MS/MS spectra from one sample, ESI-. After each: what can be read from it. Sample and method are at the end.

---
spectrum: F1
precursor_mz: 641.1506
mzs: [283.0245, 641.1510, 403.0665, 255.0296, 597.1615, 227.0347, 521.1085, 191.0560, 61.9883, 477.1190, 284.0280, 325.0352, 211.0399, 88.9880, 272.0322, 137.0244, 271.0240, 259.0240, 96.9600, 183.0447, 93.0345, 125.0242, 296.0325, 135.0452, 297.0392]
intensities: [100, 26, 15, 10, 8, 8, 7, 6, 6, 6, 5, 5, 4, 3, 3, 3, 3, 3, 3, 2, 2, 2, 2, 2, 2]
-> Best ion formula, uncertain: C31H29O15-. Confidence 0.88. Energy setting: 27.5.
Peaks: 191.0560 C7H11O6-; 227.0347 C13H7O4-; 325.0352 C17H9O7-; 403.0665 C19H15O10-; 477.1190 C26H21O9-; 521.1085 C27H21O11-; 597.1615 C30H29O13- (loss of CO2); 641.1510 C31H29O15- precursor

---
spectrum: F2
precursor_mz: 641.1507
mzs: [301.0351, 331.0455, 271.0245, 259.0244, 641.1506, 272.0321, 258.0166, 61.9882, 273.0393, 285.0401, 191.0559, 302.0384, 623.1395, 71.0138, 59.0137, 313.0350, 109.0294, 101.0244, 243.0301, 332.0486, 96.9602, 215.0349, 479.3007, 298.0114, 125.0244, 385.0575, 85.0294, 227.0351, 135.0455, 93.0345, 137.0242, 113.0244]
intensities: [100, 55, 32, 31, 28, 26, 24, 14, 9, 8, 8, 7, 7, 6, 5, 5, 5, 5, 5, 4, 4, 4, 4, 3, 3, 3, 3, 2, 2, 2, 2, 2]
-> Best ion formula, uncertain: C31H29O15-. Likely class: Benzopyrans. Confidence 0.78. Energy setting: 27.5.
Peaks: 59.0137 C2H3O2-; 71.0138 C3H3O2-; 101.0244 C4H5O3-; 109.0294 C6H5O2-; 191.0559 C7H11O6-; 215.0349 C12H7O4-; 243.0301 C13H7O5-; 259.0244 C13H7O6-; 285.0401 C15H9O6-; 301.0351 C15H9O7-; 313.0350 C16H9O7-; 331.0455 C16H11O8-; 641.1506 C31H29O15- precursor

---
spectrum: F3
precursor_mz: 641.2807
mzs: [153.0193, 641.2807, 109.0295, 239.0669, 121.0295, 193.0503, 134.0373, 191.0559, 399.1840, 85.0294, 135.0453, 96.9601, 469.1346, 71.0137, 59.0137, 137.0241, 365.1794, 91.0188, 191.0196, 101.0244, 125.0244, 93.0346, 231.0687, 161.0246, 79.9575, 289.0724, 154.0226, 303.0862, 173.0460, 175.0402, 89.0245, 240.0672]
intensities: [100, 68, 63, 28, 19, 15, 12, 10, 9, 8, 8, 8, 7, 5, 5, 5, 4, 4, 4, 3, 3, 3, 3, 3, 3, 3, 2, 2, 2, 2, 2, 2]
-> Fragments with one fitting formula: 109.0295 C6H5O2-, 85.0294 C4H5O2-, 71.0137 C3H3O2-. No formula scored well. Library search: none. Energy setting: 27.5.

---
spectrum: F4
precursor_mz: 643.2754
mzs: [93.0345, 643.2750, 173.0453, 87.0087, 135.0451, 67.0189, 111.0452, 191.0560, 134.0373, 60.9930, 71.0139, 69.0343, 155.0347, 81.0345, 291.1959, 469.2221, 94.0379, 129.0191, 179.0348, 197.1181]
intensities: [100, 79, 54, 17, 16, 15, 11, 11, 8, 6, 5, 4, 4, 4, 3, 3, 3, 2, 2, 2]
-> Best ion formula, uncertain: C34H43O12-. Confidence 0.81. Energy setting: 27.5.
Peaks: 60.9930 CHO3-; 67.0189 C4H3O-; 69.0343 C4H5O-; 71.0139 C3H3O2-; 87.0087 C3H3O3-; 93.0345 C6H5O-; 111.0452 C6H7O2-; 135.0451 C8H7O2-; 173.0453 C7H9O5-; 191.0560 C7H11O6-; 643.2750 C34H43O12- precursor

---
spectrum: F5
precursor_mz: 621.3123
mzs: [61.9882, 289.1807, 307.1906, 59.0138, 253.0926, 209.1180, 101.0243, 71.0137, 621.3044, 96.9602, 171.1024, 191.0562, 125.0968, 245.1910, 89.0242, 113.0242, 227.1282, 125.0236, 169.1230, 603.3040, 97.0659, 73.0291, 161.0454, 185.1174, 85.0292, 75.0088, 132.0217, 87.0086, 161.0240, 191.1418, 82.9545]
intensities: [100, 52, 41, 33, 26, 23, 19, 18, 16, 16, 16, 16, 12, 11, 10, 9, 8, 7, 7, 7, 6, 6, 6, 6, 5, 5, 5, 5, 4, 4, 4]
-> Best ion formula, uncertain: C29H49O14-. Confidence 0.78. Energy setting: 27.5.
Peaks: 59.0138 C2H3O2-; 71.0137 C3H3O2-; 73.0291 C3H5O2-; 75.0088 C2H3O3-; 85.0292 C4H5O2-; 87.0086 C3H3O3-; 89.0242 C3H5O3-; 97.0659 C6H9O-; 101.0243 C4H5O3-; 113.0242 C5H5O3-; 125.0968 C8H13O-; 161.0240 C9H5O3-; 161.0454 C6H9O5-; 169.1230 C10H17O2-; 171.1024 C9H15O3-; 191.0562 C7H11O6-; 209.1180 C12H17O3-; 245.1910 C17H25O-; 253.0926 C9H17O8-; 289.1807 C18H25O3-; 603.3040 C29H47O13- (loss of H2O)

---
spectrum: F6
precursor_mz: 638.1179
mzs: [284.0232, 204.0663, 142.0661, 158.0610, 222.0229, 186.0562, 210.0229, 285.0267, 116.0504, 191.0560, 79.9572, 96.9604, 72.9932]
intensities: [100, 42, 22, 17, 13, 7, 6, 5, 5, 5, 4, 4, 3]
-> Fragments with one fitting formula: 158.0610 C10H8NO-, 142.0661 C10H8N-, 116.0504 C8H6N-. No formula scored well. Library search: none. Energy setting: 27.5.

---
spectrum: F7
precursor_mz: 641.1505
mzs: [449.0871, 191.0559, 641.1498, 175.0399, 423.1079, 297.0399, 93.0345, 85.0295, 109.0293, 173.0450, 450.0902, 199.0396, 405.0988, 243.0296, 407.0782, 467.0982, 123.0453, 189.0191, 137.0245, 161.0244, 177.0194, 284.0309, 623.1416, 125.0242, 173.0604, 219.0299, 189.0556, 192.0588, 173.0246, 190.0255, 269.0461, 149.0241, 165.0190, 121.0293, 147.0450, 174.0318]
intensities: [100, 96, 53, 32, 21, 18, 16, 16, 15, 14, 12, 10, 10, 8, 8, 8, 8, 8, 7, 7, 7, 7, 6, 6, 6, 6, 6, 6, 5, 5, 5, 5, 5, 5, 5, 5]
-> The ion is C31H29O15-. Confidence 1.00. Energy setting: 27.5.
Peaks: 85.0295 C4H5O2-; 93.0345 C6H5O-; 109.0293 C6H5O2-; 121.0293 C7H5O2-; 123.0453 C7H7O2-; 125.0242 C6H5O3-; 137.0245 C7H5O3-; 147.0450 C9H7O2-; 149.0241 C8H5O3-; 161.0244 C9H5O3-; 165.0190 C8H5O4-; 173.0450 C7H9O5-; 173.0604 C11H9O2-; 175.0399 C10H7O3-; 177.0194 C9H5O4-; 189.0556 C11H9O3-; 191.0559 C7H11O6-; 199.0396 C12H7O3-; 219.0299 C11H7O5-; 243.0296 C13H7O5-; 269.0461 C15H9O5-; 405.0988 C23H17O7-; 407.0782 C22H15O8-; 467.0982 C24H19O10-; 623.1416 C31H27O14- (loss of H2O); 641.1498 C31H29O15- precursor

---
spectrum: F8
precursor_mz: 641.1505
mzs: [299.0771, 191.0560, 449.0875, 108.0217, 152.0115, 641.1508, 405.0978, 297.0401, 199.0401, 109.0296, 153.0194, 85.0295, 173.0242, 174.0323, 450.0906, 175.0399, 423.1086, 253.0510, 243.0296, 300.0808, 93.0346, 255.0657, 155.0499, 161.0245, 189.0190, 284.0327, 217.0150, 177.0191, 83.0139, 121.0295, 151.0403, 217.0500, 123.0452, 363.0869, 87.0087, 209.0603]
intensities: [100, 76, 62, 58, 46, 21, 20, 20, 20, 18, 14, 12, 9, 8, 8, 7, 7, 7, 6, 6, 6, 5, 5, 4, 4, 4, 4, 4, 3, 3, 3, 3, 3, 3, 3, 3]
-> Best ion formula, uncertain: C31H29O15-. Confidence 0.66. Energy setting: 27.5.
Peaks: 85.0295 C4H5O2-; 93.0346 C6H5O-; 108.0217 C6H4O2-•; 109.0296 C6H5O2-; 152.0115 C7H4O4-•; 153.0194 C7H5O4-; 155.0499 C11H7O-; 161.0245 C9H5O3-; 175.0399 C10H7O3-; 191.0560 C7H11O6-; 199.0401 C12H7O3-; 243.0296 C13H7O5-; 253.0510 C15H9O4-; 297.0401 C16H9O6-; 299.0771 C13H15O8-; 405.0978 C23H17O7-; 423.1086 C23H19O8-; 449.0875 C24H17O9-; 641.1508 C31H29O15- precursor

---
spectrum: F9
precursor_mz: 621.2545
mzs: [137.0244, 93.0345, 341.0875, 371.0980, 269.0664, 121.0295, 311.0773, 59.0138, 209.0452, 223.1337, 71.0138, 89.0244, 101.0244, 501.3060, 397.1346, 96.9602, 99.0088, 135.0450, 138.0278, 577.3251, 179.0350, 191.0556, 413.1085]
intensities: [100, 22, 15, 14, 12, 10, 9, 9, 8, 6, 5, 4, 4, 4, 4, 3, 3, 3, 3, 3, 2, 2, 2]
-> Ion C31H41O13-, likely [M-H]- of C31H42O13; structure open. Confidence 0.82. Energy setting: 27.5.
Peaks: 59.0138 C2H3O2-; 71.0138 C3H3O2-; 89.0244 C3H5O3-; 93.0345 C6H5O-; 121.0295 C7H5O2-; 137.0244 C7H5O3-; 209.0452 C10H9O5-; 223.1337 C13H19O3-; 269.0664 C12H13O7-; 311.0773 C14H15O8-; 341.0875 C15H17O9-; 371.0980 C16H19O10-

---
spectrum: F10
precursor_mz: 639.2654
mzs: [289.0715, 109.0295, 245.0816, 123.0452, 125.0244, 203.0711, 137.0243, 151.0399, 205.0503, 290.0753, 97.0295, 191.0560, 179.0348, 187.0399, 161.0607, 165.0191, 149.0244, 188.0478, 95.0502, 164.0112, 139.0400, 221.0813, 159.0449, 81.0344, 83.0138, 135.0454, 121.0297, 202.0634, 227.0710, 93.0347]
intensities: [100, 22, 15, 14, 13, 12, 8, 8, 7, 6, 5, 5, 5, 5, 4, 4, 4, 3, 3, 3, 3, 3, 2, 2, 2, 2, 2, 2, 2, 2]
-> Fragments with one fitting formula: 151.0399 C8H7O3-, 137.0243 C7H5O3-, 125.0244 C6H5O3-, 123.0452 C7H7O2-, 109.0295 C6H5O2-, 97.0295 C5H5O2-. No formula scored well. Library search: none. Energy setting: 27.5.

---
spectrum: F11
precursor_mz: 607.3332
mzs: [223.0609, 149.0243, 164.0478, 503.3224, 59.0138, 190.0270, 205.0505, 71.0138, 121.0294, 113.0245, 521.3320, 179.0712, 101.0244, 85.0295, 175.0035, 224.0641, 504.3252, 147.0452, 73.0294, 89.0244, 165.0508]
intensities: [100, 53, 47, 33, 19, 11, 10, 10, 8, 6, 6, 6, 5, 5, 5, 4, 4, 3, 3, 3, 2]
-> Best ion formula, uncertain: C29H51O13-. Confidence 0.79. Energy setting: 27.5.
Peaks: 59.0138 C2H3O2-; 71.0138 C3H3O2-; 85.0295 C4H5O2-; 101.0244 C4H5O3-; 113.0245 C5H5O3-; 121.0294 C7H5O2-; 149.0243 C8H5O3-; 164.0478 C9H8O3-•; 179.0712 C10H11O3-; 190.0270 C10H6O4-•; 205.0505 C11H9O4-; 223.0609 C11H11O5-; 503.3224 C26H47O9-

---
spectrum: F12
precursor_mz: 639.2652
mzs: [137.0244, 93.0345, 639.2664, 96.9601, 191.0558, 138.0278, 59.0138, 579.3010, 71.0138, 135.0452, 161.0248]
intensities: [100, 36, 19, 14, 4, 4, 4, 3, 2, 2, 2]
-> Ion C31H43O14-, likely [M-H]- of C31H44O14; structure open. Likely class: Prenol lipids. Confidence 0.86. Energy setting: 27.5.
Peaks: 93.0345 C6H5O-; 137.0244 C7H5O3-; 191.0558 C7H11O6-; 639.2664 C31H43O14- precursor

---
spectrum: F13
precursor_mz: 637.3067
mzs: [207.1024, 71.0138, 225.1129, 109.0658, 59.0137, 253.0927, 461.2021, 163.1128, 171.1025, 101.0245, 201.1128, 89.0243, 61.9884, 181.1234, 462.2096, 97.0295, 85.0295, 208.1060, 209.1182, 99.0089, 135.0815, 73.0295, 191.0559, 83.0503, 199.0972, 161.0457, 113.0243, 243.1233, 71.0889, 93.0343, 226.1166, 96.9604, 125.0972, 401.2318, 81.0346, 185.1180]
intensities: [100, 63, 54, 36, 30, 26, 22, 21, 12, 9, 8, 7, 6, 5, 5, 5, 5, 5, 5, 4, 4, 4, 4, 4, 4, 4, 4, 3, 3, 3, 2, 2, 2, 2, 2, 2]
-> Ion C29H49O15-, likely [M-H]- of C29H50O15; structure open. Confidence 0.81. Energy setting: 27.5.
Peaks: 59.0137 C2H3O2-; 71.0138 C3H3O2-; 73.0295 C3H5O2-; 85.0295 C4H5O2-; 89.0243 C3H5O3-; 97.0295 C5H5O2-; 99.0089 C4H3O3-; 101.0245 C4H5O3-; 109.0658 C7H9O-; 135.0815 C9H11O-; 163.1128 C11H15O-; 171.1025 C9H15O3-; 181.1234 C11H17O2-; 191.0559 C7H11O6-; 201.1128 C10H17O4-; 207.1024 C12H15O3-; 209.1182 C12H17O3-; 225.1129 C12H17O4-; 253.0927 C9H17O8-

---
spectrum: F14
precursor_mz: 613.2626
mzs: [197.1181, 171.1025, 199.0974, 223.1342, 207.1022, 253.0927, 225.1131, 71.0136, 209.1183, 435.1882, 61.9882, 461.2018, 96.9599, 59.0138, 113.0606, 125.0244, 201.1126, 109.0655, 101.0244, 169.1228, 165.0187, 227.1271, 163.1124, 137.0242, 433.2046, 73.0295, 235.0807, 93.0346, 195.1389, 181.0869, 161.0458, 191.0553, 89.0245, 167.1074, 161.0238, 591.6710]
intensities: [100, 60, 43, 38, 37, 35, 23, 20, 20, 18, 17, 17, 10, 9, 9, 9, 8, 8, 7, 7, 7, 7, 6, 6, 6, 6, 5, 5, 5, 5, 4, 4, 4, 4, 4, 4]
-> Best ion formula, uncertain: C27H46ClO13-. Confidence 0.63. Energy setting: 27.5.
Peaks: 59.0138 C2H3O2-; 71.0136 C3H3O2-; 73.0295 C3H5O2-; 93.0346 C6H5O-; 101.0244 C4H5O3-; 109.0655 C7H9O-; 113.0606 C6H9O2-; 125.0244 C6H5O3-; 137.0242 C7H5O3-; 161.0458 C6H9O5-; 163.1124 C11H15O-; 165.0187 C8H5O4-; 169.1228 C10H17O2-; 171.1025 C9H15O3-; 181.0869 C10H13O3-; 195.1389 C12H19O2-; 197.1181 C11H17O3-; 199.0974 C10H15O4-; 201.1126 C10H17O4-; 207.1022 C12H15O3-; 209.1183 C12H17O3-; 223.1342 C13H19O3-; 225.1131 C12H17O4-; 253.0927 C9H17O8-; 435.1882 C19H31O11-

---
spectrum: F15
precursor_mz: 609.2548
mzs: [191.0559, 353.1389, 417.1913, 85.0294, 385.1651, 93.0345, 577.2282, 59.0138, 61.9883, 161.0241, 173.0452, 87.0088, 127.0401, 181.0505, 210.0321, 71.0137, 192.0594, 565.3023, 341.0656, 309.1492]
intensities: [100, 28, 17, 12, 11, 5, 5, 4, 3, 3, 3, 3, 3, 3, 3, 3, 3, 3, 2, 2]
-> Best ion formula, uncertain: C30H41O13-. Confidence 0.82. Energy setting: 27.5.
Peaks: 85.0294 C4H5O2-; 93.0345 C6H5O-; 191.0559 C7H11O6-; 353.1389 C21H21O5-; 385.1651 C22H25O6-; 417.1913 C23H29O7-; 577.2282 C29H37O12- (loss of CH4O)

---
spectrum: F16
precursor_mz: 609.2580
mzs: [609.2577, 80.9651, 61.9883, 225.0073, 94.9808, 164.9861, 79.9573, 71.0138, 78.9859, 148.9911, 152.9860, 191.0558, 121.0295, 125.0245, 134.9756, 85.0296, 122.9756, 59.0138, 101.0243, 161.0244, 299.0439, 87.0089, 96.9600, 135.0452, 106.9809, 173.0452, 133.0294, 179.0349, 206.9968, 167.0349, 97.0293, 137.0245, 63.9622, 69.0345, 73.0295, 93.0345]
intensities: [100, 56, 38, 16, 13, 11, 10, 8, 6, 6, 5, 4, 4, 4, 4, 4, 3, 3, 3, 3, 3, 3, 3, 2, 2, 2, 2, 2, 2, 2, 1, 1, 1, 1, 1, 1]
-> Fragments with one fitting formula: 125.0245 C6H5O3-, 101.0243 C4H5O3-, 85.0296 C4H5O2-, 71.0138 C3H3O2-, 59.0138 C2H3O2-. No formula scored well. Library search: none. Energy setting: 27.5.

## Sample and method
Species named by the depositors: Coffea arabica
Instrument: Q Exactive
Dataset: Reference metabolome of Coffea arabica, several tissues, redundant spectra removed
